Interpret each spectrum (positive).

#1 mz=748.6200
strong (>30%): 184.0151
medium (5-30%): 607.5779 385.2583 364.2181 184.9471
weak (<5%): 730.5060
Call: Tentative formulas, best first: C49H82NO4+ (71% of fragment height). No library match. tR 3478 s.

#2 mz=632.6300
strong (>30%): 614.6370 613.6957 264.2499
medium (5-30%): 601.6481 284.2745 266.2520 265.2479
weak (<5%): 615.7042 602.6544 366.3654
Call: Ion formula probably C42H82NO2+. This scan alone may not settle the call. Much of the strong signal is not assigned to this ion. tR 3442 s.

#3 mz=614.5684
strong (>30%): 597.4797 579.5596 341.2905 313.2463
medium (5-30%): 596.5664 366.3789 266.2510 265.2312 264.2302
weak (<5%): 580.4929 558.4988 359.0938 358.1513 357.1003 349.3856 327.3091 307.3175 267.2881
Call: Ion formula probably C37H76NO5+. tR 3438 s.

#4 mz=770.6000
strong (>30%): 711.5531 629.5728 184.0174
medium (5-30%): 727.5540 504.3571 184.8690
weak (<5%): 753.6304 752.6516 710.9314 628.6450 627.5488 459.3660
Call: Ion formula probably C44H85NO7P+. This scan alone may not settle the call. tR 3513 s.

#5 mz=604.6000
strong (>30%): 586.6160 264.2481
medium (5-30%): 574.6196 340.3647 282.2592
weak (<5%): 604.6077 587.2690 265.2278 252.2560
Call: Ion formula probably C40H78NO2+. This scan alone may not settle the call. Much of the strong signal is not assigned to this ion. tR 3483 s.

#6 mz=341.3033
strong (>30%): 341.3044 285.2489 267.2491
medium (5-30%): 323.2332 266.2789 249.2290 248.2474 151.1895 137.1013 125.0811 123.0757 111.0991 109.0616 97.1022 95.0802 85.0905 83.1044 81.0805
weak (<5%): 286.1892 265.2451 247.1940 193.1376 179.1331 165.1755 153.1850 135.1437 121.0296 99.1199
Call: Ion formula probably C21H41O3+. This scan alone may not settle the call. Much of the strong signal is not assigned to this ion. tR 3444 s.

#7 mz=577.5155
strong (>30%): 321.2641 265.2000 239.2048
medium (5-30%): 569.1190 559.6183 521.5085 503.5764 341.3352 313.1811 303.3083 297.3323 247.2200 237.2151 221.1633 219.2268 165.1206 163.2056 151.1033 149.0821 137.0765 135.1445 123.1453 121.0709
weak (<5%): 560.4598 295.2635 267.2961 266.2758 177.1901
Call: Ion formula C37H69O4+; adduct and structure open. This scan alone may not settle the call. tR 3497 s.

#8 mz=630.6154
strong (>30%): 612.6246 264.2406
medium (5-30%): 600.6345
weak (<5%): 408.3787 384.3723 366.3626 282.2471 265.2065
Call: Ion formula probably C42H80NO2+. This scan alone may not settle the call. Much of the strong signal is not assigned to this ion. tR 3437 s.

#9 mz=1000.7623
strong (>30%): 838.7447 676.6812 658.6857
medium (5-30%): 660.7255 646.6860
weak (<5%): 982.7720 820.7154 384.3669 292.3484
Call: A weak lead: Hex2Cer 44:2;O2, C56H105NO13, [M+H]+. This scan alone may not settle the call. tR 3538 s.

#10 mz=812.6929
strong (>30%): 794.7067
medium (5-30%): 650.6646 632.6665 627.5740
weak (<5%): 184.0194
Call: Ion formula probably C48H94NO8+. Much of the strong signal is not assigned to this ion. tR 3489 s.

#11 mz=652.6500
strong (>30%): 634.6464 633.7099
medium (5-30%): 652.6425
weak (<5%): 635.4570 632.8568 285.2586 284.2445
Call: Ion formula probably C42H84NO3+. The selected precursor is its M+2 isotope peak. tR 3521 s.

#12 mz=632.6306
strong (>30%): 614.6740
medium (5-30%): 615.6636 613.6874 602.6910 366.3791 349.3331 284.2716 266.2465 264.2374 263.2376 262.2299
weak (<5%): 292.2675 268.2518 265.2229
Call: Ion formula probably C42H82NO2+. This scan alone may not settle the call. tR 3509 s.

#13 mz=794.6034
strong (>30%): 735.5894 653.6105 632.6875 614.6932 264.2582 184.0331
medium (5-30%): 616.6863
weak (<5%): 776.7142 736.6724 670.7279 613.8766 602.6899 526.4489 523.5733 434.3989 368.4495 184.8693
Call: Ion formula probably C46H85NO7P+. This scan alone may not settle the call. Much of the strong signal is not assigned to this ion. tR 3460 s.

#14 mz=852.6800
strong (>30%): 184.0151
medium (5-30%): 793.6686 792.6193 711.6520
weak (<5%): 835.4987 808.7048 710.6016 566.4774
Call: Probably PC O-42:4, C50H94NO7P, as [M+H]+. This scan alone may not settle the call. tR 3452 s.

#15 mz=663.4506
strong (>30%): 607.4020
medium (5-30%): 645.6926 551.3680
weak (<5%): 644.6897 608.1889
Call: Ion formula C42H64O4P+; adduct and structure open. This scan alone may not settle the call. tR 3520 s.

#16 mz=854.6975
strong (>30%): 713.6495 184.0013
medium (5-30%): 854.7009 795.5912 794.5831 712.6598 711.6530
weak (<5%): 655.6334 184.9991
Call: Ion formula probably C50H97NO7P+. This scan alone may not settle the call. tR 3519 s.

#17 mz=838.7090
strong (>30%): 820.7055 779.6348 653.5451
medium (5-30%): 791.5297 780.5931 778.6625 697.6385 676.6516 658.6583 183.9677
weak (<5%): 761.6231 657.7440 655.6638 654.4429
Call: Neutral losses: C3H9N to 779.6348. Ion formula probably C50H96NO8+. tR 3454 s.

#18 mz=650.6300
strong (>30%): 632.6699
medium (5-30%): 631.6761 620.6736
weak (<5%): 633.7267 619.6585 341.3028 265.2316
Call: Reads as inorganic or metal-containing ion. tR 3454 s.

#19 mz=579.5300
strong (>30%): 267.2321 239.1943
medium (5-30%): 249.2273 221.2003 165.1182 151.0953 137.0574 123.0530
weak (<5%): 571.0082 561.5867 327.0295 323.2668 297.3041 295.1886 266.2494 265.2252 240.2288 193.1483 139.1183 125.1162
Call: Ion formula probably C37H71O4+. This scan alone may not settle the call. tR 3431 s.

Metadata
Source: Homo sapiens
Acquired on: LTQ Orbitrap Velos
Study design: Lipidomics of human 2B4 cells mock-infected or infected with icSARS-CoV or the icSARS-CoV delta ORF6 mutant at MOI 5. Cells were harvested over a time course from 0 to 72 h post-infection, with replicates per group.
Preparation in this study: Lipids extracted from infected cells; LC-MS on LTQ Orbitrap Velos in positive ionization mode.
Dose: MOI 5
Method: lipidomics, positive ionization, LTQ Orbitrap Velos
Time: 72 h post-infection
Strain: 2B4
Treatment: icSARS-CoV delta ORF6 mutant infection
Material: cells
Data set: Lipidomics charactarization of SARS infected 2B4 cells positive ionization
